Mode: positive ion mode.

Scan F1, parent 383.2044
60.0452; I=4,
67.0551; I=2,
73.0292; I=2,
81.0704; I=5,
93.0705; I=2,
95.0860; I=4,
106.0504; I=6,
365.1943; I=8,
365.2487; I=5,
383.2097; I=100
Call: Neutral losses: H2O to 365.1943. Fragments with one fitting formula: 106.0504 C3H8NO3+, 95.0860 C7H11+, 93.0705 C7H9+, 81.0704 C6H9+, 73.0292 C3H5O2+, 67.0551 C5H7+. No formula scored well. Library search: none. Observed at 761 s.

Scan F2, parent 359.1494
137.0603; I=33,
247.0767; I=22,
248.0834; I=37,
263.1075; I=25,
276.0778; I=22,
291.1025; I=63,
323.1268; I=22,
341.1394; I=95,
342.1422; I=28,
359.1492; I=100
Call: Ion C20H23O6+, likely [M+H]+ of C20H22O6; structure open. This scan alone may not settle the call. Estimated probability 0.70. Observed at 755 s.
Possible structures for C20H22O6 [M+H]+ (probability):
0.08 pinoresinol, COc1cc(C2OCC3C(c4ccc(O)c(OC)c4)OCC23)ccc1O
0.08 Dehydrodiconiferyl alcohol, COc1cc(C2Oc3c(OC)cc(C=CCO)cc3C2CO)ccc1O
0.84 other
Annotated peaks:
137.0603 C8H9O2+
247.0767 C17H11O2+
263.1075 C18H15O2+
291.1025 C19H15O3+
341.1394 C20H21O5+
359.1492 C20H23O6+ (precursor)

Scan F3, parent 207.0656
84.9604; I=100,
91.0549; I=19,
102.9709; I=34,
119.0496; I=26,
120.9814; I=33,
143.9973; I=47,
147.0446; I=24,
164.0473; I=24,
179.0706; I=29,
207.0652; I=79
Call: Composition C11H11O4+; not identified further. Observed at 754 s.

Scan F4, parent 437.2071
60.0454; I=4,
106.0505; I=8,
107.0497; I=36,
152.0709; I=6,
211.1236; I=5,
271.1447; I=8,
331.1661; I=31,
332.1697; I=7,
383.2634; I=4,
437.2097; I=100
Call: Fragments with one fitting formula: 107.0497 C7H7O+, 106.0505 C3H8NO3+. No formula scored well. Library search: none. Observed at 752 s.

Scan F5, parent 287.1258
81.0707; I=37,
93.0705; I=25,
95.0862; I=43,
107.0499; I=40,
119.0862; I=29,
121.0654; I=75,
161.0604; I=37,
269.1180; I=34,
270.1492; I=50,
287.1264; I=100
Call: Fragments with one fitting formula: 121.0654 C8H9O+, 119.0862 C9H11+, 107.0499 C7H7O+, 95.0862 C7H11+, 93.0705 C7H9+, 81.0707 C6H9+. No formula scored well. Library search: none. Observed at 759 s.

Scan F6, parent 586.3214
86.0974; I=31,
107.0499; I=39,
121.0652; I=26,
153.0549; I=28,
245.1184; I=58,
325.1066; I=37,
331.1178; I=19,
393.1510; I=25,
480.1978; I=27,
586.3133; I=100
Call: Fragments with one fitting formula: 121.0652 C8H9O+, 107.0499 C7H7O+, 86.0974 C5H12N+. No formula scored well. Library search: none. Observed at 750 s.

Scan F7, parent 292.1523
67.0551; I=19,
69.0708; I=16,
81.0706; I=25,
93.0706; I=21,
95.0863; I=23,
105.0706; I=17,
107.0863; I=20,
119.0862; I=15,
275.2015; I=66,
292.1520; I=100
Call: Ion C14H23NNaO4+, likely [M+Na]+ of C14H23NO4; structure open. Another ion of the same compound would help confirm this. Estimated probability 0.81. Observed at 755 s.
Annotated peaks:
67.0551 C5H7+
69.0708 C5H9+
81.0706 C6H9+
93.0706 C7H9+
95.0863 C7H11+
105.0706 C8H9+
107.0863 C8H11+
119.0862 C9H11+
292.1520 C14H23NNaO4+ (precursor)

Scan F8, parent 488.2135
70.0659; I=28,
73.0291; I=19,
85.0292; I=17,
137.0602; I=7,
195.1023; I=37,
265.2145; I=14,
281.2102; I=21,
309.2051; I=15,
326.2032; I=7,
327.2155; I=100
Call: Fragments with one fitting formula: 85.0292 C4H5O2+, 73.0291 C3H5O2+, 70.0659 C4H8N+. No formula scored well. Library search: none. Observed at 749 s.

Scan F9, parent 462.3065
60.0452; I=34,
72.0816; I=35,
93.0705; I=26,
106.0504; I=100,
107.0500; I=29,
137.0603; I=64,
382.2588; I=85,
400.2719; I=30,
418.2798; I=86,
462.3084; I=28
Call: Fragments with one fitting formula: 107.0500 C7H7O+, 106.0504 C3H8NO3+, 93.0705 C7H9+, 72.0816 C4H10N+. No formula scored well. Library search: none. Observed at 760 s.

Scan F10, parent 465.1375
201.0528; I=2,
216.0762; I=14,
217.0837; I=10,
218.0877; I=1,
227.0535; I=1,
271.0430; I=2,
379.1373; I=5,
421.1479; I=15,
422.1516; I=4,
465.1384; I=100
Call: Ion C20H26NaO11+, likely [M+Na]+ of C20H26O11; structure open. Estimated probability 0.94. Observed at 748 s.
Possible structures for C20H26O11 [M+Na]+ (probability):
0.18 CC=Cc1cc(OC)c(OC2OC(COC(=O)CC(=O)O)C(O)C(O)C2O)c(OC)c1 (in silico)
0.82 other
Annotated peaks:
201.0528 C10H10NaO3+
216.0762 C11H13NaO3+•
217.0837 C11H14NaO3+
227.0535 C8H12NaO6+
271.0430 C9H12NaO8+
379.1373 C17H24NaO8+
465.1384 C20H26NaO11+ (precursor)

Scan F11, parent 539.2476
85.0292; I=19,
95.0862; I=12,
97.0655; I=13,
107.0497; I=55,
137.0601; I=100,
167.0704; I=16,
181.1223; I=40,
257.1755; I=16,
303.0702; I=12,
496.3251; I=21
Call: Ion C25H40NaO11+, likely [M+Na]+ of C25H40O11; structure open. This scan alone may not settle the call. Estimated probability 0.90. Observed at 750 s.
Possible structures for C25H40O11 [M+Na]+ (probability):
0.10 CC1=CC(=O)CC(C)(C)C1CCC(C)OC1OC(CO)C(O)C(OC(=O)CC(C)(O)CC(=O)O)C1O
0.04 CC1=CC(=O)CC(C)(C)C1CCC(C)OC1OC(COC(=O)CC(C)(O)CC(=O)O)C(O)C(O)C1O (in silico)
0.86 other
Annotated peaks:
85.0292 C4H5O2+
95.0862 C7H11+
97.0655 C6H9O+
107.0497 C7H7O+
137.0601 C8H9O2+
167.0704 C9H11O3+
181.1223 C11H17O2+
257.1755 C14H25O4+
303.0702 C10H16NaO9+

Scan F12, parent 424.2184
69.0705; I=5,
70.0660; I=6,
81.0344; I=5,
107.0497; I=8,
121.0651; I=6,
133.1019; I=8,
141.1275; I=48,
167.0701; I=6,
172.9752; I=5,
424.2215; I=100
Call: Ion C18H34NO10+, likely [M+NH4]+ of C18H30O10; structure open. This scan alone may not settle the call. Estimated probability 0.88. Observed at 753 s.
Annotated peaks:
69.0705 C5H9+
81.0344 C5H5O+
107.0497 C7H7O+
121.0651 C8H9O+
133.1019 C10H13+
141.1275 C9H17O+
424.2215 C18H34NO10+ (precursor)

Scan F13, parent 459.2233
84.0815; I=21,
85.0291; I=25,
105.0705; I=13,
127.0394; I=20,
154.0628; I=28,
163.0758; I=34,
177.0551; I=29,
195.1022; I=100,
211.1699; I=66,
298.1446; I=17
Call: Fragments with one fitting formula: 127.0394 C6H7O3+, 105.0705 C8H9+, 85.0291 C4H5O2+, 84.0815 C5H10N+. No formula scored well. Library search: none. Observed at 757 s.

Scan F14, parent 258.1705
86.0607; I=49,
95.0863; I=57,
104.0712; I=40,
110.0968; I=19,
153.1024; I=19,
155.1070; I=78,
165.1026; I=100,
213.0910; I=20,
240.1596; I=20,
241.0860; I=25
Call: Composition C13H24NO4+; not identified further. Estimated probability 0.97. Observed at 749 s.
Annotated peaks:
86.0607 C4H8NO+
95.0863 C7H11+
104.0712 C4H10NO2+
110.0968 C7H12N+
155.1070 C9H15O2+

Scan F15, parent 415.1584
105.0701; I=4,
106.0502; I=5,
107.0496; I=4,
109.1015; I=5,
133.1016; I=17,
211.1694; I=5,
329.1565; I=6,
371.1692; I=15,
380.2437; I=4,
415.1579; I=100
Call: Ion C17H28NaO10+, likely [M+Na]+ of C17H28O10; structure open. Another ion of the same compound would help confirm this. Estimated probability 0.81. Observed at 752 s.
Annotated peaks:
105.0701 C8H9+
107.0496 C7H7O+
109.1015 C8H13+
133.1016 C10H13+
371.1692 C16H28NaO8+
415.1579 C17H28NaO10+ (precursor)

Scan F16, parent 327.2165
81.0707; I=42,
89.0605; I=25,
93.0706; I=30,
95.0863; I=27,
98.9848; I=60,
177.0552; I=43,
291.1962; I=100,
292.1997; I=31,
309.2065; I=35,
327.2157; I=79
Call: Neutral losses: H2O to 309.2065, 2 H2O to 291.1962. Fragments with one fitting formula: 95.0863 C7H11+, 93.0706 C7H9+, 89.0605 C4H9O2+, 81.0707 C6H9+. No formula scored well. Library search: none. Observed at 755 s.

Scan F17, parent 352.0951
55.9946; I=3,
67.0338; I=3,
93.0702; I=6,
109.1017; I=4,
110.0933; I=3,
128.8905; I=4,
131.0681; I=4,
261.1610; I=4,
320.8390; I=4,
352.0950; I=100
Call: Tentative composition C18H19KNO4+. Another ion of the same compound would help confirm this. Observed at 751 s.

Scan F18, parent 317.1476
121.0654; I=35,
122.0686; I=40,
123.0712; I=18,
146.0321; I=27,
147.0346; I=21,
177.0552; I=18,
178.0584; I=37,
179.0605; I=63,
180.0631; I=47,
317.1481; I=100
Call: Fragments with one fitting formula: 121.0654 C8H9O+. No formula scored well. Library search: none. Observed at 753 s.

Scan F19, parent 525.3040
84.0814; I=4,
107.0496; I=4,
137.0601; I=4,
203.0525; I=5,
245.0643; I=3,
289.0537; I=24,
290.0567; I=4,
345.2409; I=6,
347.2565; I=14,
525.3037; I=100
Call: Neutral losses: C6H12O6 to 345.2409. Fragments with one fitting formula: 107.0496 C7H7O+, 84.0814 C5H10N+. No formula scored well. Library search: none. Observed at 759 s.

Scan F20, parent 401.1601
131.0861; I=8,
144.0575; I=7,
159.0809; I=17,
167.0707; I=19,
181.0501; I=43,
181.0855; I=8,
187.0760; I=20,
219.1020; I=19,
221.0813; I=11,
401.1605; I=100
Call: Ion C22H25O7+, likely [M+H]+ of C22H24O7; structure open. Estimated probability 0.81. Observed at 752 s.
Annotated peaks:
131.0861 C10H11+
144.0575 C10H8O+•
159.0809 C11H11O+
167.0707 C9H11O3+
181.0501 C9H9O4+
187.0760 C12H11O2+
219.1020 C13H15O3+
221.0813 C12H13O4+
401.1605 C22H25O7+ (precursor)

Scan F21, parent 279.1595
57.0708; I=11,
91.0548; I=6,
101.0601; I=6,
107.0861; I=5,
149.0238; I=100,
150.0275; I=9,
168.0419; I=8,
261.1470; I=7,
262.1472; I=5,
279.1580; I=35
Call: Ion C16H23O4+, likely [M+H]+ of C16H22O4; structure open. Estimated probability 0.85. Observed at 759 s.
Possible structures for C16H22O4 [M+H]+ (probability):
0.16 Diisobutyl phthalate, CC(C)COC(=O)c1ccccc1C(=O)OCC(C)C
0.08 Dibutyl phthalate, CCCCOC(=O)c1ccccc1C(=O)OCCCC
0.76 other
Annotated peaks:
57.0708 C4H9+
91.0548 C7H7+
101.0601 C5H9O2+
107.0861 C8H11+
149.0238 C8H5O3+
279.1580 C16H23O4+ (precursor)

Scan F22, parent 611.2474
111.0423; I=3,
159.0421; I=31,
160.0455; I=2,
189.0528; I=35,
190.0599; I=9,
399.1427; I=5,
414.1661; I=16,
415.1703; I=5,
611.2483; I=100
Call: Tentatively COc1cc(CC(CO)C(CO)Cc2cc(OC)c(O)c(OC)c2)ccc1OC(CO)C(O)c1ccc(O)c(CO)c1 or a related isomer (C31H40O11, [M+Na]+). Estimated probability 0.50. Observed at 753 s.
Annotated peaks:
111.0423 C4H8NaO2+
159.0421 C8H8NaO2+
189.0528 C9H10NaO3+
399.1427 C20H24NaO7+
414.1661 C21H27NaO7+•
611.2483 C31H40NaO11+ (precursor)

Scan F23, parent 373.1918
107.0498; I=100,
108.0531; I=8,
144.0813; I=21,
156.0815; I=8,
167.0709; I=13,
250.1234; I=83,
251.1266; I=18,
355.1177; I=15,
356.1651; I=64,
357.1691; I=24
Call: Fragments with one fitting formula: 156.0815 C11H10N+, 144.0813 C10H10N+, 107.0498 C7H7O+. Ranked ion formulas (unconfirmed): C16H29N4O4S+ (69% of fragment height). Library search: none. Observed at 761 s.

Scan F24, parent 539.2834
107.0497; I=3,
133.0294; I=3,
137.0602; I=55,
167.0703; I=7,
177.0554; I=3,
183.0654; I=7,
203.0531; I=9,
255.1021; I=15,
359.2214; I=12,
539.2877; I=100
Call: Neutral losses: C6H12O6 to 359.2214. No formula scored well. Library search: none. Observed at 759 s.

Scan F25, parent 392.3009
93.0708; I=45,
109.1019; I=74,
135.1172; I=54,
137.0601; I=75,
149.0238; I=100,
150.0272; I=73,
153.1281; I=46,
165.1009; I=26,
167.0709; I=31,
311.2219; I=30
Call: Fragments with one fitting formula: 153.1281 C10H17O+, 149.0238 C8H5O3+, 135.1172 C10H15+, 109.1019 C8H13+, 93.0708 C7H9+. No formula scored well. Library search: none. Observed at 757 s.

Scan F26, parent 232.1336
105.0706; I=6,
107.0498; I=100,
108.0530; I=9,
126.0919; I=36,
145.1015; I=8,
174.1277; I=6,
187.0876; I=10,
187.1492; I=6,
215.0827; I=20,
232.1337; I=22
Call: Ion C14H18NO2+, likely [M+H]+ of C14H17NO2; structure open. Estimated probability 0.82. Observed at 758 s.
Annotated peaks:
105.0706 C8H9+
107.0498 C7H7O+
126.0919 C7H12NO+
145.1015 C11H13+
174.1277 C12H16N+
232.1337 C14H18NO2+ (precursor)

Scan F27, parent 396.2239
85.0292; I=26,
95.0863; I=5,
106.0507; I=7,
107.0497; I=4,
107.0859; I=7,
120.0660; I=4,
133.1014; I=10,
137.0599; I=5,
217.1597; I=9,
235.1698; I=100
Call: Ranked ion formulas (unconfirmed): C17H34NO9+ (80% of fragment height). The first would be C17H30O9 as [M+NH4]+. Assuming C17H34NO9+: fragments: 235.1698 C15H23O2+, 217.1597 C15H21O+, 137.0599 C8H9O2+, 133.1014 C10H13+, 107.0859 C8H11+, 107.0497 C7H7O+, 95.0863 C7H11+, 85.0292 C4H5O2+. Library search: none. Observed at 749 s.

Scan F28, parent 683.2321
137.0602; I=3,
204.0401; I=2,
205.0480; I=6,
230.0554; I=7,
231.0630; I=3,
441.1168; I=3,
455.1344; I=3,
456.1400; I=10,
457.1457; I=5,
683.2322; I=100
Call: Ion C33H40NaO14+, likely [M+Na]+ of C33H40O14; structure open. Class: Furanoid lignans. Estimated probability 0.99. Observed at 758 s.
Annotated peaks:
137.0602 C8H9O2+
204.0401 C9H9NaO4+•
205.0480 C9H10NaO4+
230.0554 C11H11NaO4+•
231.0630 C11H12NaO4+
441.1168 C21H22NaO9+
455.1344 C22H24NaO9+
683.2322 C33H40NaO14+ (precursor)

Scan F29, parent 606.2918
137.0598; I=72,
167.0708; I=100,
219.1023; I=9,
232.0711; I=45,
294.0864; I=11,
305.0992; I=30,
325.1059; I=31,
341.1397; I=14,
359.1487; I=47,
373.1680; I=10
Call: Ion C31H44NO11+, likely [M+NH4]+ of C31H40O11; structure open. This scan alone may not settle the call. Estimated probability 0.92. Observed at 756 s.
Annotated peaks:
137.0598 C8H9O2+
167.0708 C9H11O3+
219.1023 C13H15O3+
341.1397 C20H21O5+

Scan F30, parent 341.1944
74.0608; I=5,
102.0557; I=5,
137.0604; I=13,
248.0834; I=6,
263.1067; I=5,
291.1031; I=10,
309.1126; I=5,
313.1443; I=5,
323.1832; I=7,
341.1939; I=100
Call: Fragments with one fitting formula: 137.0604 C8H9O2+, 102.0557 C4H8NO2+, 74.0608 C3H8NO+. No formula scored well. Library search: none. Observed at 752 s.

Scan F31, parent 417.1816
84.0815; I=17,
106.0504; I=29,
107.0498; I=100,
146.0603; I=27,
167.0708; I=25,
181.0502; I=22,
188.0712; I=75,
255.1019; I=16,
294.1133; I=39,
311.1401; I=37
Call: Ion C25H25N2O4+, likely [M+H]+ of C25H24N2O4; structure open. This scan alone may not settle the call. Estimated probability 0.92. Observed at 751 s.
Annotated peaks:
84.0815 C5H10N+
106.0504 C3H8NO3+
107.0498 C7H7O+
146.0603 C9H8NO+
167.0708 C9H11O3+
181.0502 C9H9O4+
188.0712 C11H10NO2+
294.1133 C18H16NO3+
311.1401 C18H19N2O3+

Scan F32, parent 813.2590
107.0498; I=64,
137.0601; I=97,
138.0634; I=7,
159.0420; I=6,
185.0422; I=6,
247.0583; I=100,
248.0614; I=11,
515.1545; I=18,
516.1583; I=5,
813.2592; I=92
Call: Ion C38H46NaO18+, likely [M+Na]+ of C38H46O18; structure open. Estimated probability 0.90. Observed at 758 s.
Annotated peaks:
107.0498 C7H7O+
137.0601 C8H9O2+
159.0420 C8H8NaO2+
185.0422 C6H10NaO5+
247.0583 C11H12NaO5+
515.1545 C24H28NaO11+
813.2592 C38H46NaO18+ (precursor)

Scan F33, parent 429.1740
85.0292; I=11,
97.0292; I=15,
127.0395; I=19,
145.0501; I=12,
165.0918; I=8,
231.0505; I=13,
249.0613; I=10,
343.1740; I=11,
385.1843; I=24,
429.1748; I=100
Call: Neutral losses: CO2 to 385.1843, C3H2O3 to 343.1740. Fragments with one fitting formula: 145.0501 C6H9O4+, 127.0395 C6H7O3+, 97.0292 C5H5O2+, 85.0292 C4H5O2+. No formula scored well. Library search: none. Observed at 750 s.

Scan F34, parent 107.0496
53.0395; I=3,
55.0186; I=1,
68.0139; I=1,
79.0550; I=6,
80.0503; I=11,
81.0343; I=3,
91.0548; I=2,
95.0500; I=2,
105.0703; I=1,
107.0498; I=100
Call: Composition C7H7O+; not identified further. May be an in-source fragment. Estimated probability 0.98. Observed at 754 s.
Annotated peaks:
53.0395 C4H5+
55.0186 C3H3O+
79.0550 C6H7+
81.0343 C5H5O+
107.0498 C7H7O+ (precursor)

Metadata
Sample origin: Cyrtopodium glutiniferum
Instrument: Q Exactive Plus
Preparation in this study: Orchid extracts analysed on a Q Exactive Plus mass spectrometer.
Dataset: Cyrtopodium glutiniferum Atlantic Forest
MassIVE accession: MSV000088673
